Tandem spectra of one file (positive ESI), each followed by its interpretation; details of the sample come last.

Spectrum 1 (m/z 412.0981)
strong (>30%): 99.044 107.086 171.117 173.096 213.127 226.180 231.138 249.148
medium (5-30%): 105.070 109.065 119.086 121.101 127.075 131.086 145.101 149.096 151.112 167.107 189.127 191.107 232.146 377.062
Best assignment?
Mass differences fit H2O + NH3 to 377.062. Fragments with one fitting formula: 171.117 C13H15+, 107.086 C8H11+, 99.044 C5H7O2+. Tentative formulas, best first: C19H23ClNO5S+ (score 0.10, explains 94%). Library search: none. It comes off at 8.6 min.

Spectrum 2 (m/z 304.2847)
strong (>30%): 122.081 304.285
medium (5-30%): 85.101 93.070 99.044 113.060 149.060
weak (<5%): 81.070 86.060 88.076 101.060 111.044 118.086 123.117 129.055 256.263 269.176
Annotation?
Fragment formulas: 122.081 C4H12NO3+, 113.060 C6H9O2+, 85.101 C6H13+. Ion formula probably C17H38NO3+. (p = 0.55). It comes off at 8.7 min.
Possible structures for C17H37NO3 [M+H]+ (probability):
N,N-bis(2-hydroxyethyl)tridecan-1-amine oxide, CCCCCCCCCCCCC[N+]([O-])(CCO)CCO, p=0.44
other, p=0.56

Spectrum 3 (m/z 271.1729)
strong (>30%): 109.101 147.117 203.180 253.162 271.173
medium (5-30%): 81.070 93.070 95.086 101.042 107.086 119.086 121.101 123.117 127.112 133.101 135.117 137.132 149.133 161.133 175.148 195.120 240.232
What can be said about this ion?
Mass differences fit H2O to 253.162. Likely formula C15H26O2S ([M+H]+, ion C15H27O2S+). (p = 0.83). It comes off at 8.4 min.

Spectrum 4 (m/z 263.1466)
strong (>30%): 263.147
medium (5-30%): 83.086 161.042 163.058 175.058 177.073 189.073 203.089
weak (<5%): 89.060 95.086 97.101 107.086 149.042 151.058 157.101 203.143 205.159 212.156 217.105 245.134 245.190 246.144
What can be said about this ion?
Mass differences fit C2H6O to 217.105. Main product ions: 203.089 C13H15S+, 189.073 C12H13S+, 175.058 C11H11S+, 163.058 C10H11S+, 161.042 C10H9S+, 83.086 C6H11+. Likely formula C16H22OS ([M+H]+, ion C16H23OS+). (p = 0.81). It comes off at 9.7 min.
Possible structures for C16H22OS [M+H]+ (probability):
CC1(C)CCCC2(C)c3ccccc3S(=O)CC12 (in silico), p=0.11
other, p=0.89

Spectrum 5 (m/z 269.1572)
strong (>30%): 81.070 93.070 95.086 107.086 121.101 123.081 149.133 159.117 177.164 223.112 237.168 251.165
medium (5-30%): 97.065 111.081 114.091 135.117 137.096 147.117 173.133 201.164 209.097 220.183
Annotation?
Ion formula probably C15H25O2S+. A better scan would help confirm this. (p = 0.87). It comes off at 9.0 min.

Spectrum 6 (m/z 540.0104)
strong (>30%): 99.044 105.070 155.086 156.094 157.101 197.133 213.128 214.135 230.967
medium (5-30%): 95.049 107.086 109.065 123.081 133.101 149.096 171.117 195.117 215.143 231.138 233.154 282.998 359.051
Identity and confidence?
Fragments with one fitting formula: 157.101 C12H13+, 155.086 C12H11+, 99.044 C5H7O2+. No formula scored well. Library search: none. It comes off at 9.8 min.

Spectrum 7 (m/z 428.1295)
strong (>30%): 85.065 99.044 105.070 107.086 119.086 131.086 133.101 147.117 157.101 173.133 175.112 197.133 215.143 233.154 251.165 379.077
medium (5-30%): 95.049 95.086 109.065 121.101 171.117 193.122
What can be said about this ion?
Fragments with one fitting formula: 157.101 C12H13+, 105.070 C8H9+, 99.044 C5H7O2+. Tentative formulas, best first: C17H22N3O10+ (score 0.45, explains 96%); C20H27ClNO5S+ (score 0.08, explains 100%). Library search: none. It comes off at 9.7 min.

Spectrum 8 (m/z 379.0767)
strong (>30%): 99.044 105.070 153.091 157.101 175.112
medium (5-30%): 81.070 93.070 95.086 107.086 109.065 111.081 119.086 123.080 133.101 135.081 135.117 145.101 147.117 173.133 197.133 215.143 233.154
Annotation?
Fragments with one fitting formula: 157.101 C12H13+, 105.070 C8H9+, 99.044 C5H7O2+. Tentative formulas, best first: C16H15N2O9+ (score 0.15, explains 83%); C19H20ClO4S+ (score 0.12, explains 92%). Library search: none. It comes off at 9.6 min.

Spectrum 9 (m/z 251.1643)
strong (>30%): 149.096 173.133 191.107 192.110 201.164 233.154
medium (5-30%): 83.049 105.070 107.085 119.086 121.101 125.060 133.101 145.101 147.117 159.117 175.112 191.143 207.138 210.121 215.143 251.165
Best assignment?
Mass differences fit H2O to 233.154, 2 H2O to 215.143, C2H4O2 to 191.143. Fragments: 233.154 C15H21O2+, 207.138 C13H19O2+, 191.107 C12H15O2+, 173.133 C13H17+, 149.096 C10H13O+, 145.101 C11H13+. Likely formula C15H22O3 ([M+H]+, ion C15H23O3+). (p = 0.87). It comes off at 9.0 min.

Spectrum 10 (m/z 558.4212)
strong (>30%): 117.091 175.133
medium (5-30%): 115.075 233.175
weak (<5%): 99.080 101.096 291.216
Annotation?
Main product ions: 175.133 C9H19O3+, 117.091 C6H13O2+. Tentatively PPG (9), CC(O)COC(C)COC(C)COC(C)COC(C)COC(C)COC(C)COC(C)COC(C)CO (C27H56O10, [M+NH4]+). Likely class: Organooxygen compounds. (p = 0.66). It comes off at 8.6 min.
Possible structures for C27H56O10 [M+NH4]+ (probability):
PPG (9), CC(O)COC(C)COC(C)COC(C)COC(C)COC(C)COC(C)COC(C)COC(C)CO, p=0.66
other, p=0.34

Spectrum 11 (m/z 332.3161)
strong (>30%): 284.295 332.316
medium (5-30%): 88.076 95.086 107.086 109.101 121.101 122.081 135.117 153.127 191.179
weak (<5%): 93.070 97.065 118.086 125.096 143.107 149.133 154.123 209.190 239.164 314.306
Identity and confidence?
Ion formula probably C19H42NO3+. A better scan would help confirm this. (p = 0.69). It comes off at 9.8 min.

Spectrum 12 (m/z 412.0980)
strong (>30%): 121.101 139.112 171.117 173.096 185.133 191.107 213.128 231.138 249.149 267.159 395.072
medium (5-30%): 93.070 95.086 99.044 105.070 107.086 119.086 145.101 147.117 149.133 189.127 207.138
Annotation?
Mass differences fit NH3 to 395.072. Fragments with one fitting formula: 171.117 C13H15+, 139.112 C9H15O+, 119.086 C9H11+. Tentative formulas, best first: C19H23ClNO5S+ (score 0.32, explains 100%). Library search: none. It comes off at 8.4 min.

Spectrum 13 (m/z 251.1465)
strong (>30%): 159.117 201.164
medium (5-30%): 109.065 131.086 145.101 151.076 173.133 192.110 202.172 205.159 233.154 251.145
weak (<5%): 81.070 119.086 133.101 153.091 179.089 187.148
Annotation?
Peaks explained: 201.164 C15H21+, 173.133 C13H17+, 159.117 C12H15+, 145.101 C11H13+, 131.086 C10H11+, 109.065 C7H9O+. Ion formula probably C15H23OS+. (p = 0.66). It comes off at 9.1 min.

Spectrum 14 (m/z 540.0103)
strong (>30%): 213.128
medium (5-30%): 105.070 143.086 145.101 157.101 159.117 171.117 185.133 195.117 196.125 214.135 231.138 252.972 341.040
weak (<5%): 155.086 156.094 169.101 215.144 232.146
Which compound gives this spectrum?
Fragments with one fitting formula: 171.117 C13H15+, 159.117 C12H15+, 157.101 C12H13+. No formula scored well. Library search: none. It comes off at 9.7 min.

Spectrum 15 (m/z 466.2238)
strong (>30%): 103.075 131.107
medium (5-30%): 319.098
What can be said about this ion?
Fragments with one fitting formula: 131.107 C7H15O2+, 103.075 C5H11O2+. Tentative formulas, best first: C22H37NNaO6S+ (score 0.09, explains 100%). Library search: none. It comes off at 8.8 min.

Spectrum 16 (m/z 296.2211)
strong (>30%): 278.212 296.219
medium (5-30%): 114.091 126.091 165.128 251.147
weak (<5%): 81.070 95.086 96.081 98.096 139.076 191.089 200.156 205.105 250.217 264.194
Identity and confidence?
Mass differences fit H2O to 278.212. Fragments with one fitting formula: 165.128 C11H17O+, 126.091 C7H12NO+, 114.091 C6H12NO+. No formula scored well. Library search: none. It comes off at 9.4 min.

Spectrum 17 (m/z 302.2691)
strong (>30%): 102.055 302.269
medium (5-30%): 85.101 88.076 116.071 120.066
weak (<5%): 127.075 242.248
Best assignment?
Fragments: 116.071 C5H10NO2+, 102.055 C4H8NO2+. [M+H]+ of C17H35NO3; probably CCCCCCCCCCCCCNC(C(=O)O)C(C)O or a near isomer. (p = 0.77). It comes off at 9.1 min.
Possible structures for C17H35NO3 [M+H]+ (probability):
CCCCCCCCCCCCCNC(C(=O)O)C(C)O, p=0.22
other, p=0.78

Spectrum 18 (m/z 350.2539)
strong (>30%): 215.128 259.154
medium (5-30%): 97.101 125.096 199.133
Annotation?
Fragments: 125.096 C8H13O+, 97.101 C7H13+. The ion is C17H36NO6+. Much of the strong signal is not assigned to this ion. It comes off at 9.5 min.

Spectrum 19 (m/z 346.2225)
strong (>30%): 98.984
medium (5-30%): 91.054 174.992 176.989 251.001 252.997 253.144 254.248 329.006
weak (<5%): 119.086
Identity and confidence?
The ion is C17H32NO6+. A better scan would help confirm this. Much of the strong signal is not assigned to this ion. It comes off at 9.4 min.

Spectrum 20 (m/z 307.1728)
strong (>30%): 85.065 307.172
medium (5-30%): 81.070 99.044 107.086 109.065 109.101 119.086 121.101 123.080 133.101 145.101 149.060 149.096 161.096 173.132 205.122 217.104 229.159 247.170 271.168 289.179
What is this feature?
Tentative formulas, best first: C18H27O2S+ (score 0.68, explains 85%). Under C18H27O2S+: assigned ions: 161.096 C11H13O+, 149.060 C9H9O2+, 123.080 C8H11O+, 109.065 C7H9O+, 107.086 C8H11+, 85.065 C5H9O+. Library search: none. It comes off at 8.6 min.

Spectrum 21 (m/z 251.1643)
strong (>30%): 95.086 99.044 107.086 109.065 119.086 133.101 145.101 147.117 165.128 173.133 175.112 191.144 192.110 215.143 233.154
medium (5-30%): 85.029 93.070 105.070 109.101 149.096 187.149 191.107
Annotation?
Mass differences fit H2O to 233.154, 2 H2O to 215.143, C2H4O2 to 191.144, CH2O2 + H2O to 187.149. Fragment formulas: 233.154 C15H21O2+, 147.117 C11H15+, 107.086 C8H11+, 99.044 C5H7O2+. Likely formula C15H22O3 ([M+H]+, ion C15H23O3+). (p = 0.85). It comes off at 8.9 min.

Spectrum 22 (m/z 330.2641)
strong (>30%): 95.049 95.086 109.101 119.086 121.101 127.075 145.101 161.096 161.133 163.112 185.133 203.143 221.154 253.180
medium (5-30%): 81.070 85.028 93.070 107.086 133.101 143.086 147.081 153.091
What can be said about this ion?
Likely formula C18H32O4 ([M+NH4]+, ion C18H36NO4+). A better scan would help confirm this. (p = 0.84). It comes off at 8.9 min.

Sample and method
Source given for the study: environmental samples
Instrument: Q Exactive
Study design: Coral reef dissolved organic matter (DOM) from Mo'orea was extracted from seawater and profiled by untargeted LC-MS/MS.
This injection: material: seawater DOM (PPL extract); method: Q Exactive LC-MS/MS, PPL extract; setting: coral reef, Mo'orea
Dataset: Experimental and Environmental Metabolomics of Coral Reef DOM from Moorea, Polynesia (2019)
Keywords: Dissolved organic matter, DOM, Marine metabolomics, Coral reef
